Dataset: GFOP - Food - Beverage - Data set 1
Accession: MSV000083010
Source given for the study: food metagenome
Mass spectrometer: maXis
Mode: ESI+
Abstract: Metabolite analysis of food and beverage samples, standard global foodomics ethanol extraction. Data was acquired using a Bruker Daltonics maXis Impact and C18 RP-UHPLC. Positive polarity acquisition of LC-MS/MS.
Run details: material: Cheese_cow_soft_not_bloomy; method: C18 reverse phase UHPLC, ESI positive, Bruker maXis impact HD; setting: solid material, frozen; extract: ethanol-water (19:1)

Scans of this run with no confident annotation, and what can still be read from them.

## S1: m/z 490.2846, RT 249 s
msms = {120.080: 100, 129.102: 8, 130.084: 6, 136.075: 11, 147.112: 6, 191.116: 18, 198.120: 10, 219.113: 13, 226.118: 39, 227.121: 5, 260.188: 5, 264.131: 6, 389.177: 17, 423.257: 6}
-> Low-mass fragments fit 147.112 C6H15N2O2+, 120.080 C8H10N+. No confident formula. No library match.

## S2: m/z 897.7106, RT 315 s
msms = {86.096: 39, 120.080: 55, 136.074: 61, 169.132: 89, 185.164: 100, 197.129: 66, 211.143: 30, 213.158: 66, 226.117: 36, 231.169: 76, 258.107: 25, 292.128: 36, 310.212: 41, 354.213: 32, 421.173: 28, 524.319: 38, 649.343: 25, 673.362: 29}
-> Low-mass fragments fit 120.080 C8H10N+, 86.096 C5H12N+. No confident formula. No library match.

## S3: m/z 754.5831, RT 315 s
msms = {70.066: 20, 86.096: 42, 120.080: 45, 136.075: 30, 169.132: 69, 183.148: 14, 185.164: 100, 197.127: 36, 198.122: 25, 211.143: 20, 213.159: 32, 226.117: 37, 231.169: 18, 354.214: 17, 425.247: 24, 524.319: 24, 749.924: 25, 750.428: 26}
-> Low-mass fragments fit 120.080 C8H10N+, 86.096 C5H12N+, 70.066 C4H8N+. No confident formula. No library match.

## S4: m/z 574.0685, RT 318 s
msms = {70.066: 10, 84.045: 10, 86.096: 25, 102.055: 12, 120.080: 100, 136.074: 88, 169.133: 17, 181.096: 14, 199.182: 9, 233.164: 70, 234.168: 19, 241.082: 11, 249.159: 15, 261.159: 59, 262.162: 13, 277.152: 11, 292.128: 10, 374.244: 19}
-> Low-mass fragments fit 120.080 C8H10N+, 102.055 C4H8NO2+, 86.096 C5H12N+, 84.045 C4H6NO+. No confident formula. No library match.

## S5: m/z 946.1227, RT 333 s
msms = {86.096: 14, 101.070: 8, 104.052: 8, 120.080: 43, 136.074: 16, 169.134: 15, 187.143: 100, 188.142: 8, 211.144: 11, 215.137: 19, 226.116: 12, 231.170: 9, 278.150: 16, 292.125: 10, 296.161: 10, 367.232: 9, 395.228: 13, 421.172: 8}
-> Low-mass fragments fit 169.134 C9H17N2O+, 120.080 C8H10N+, 101.070 C4H9N2O+, 86.096 C5H12N+. No confident formula. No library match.
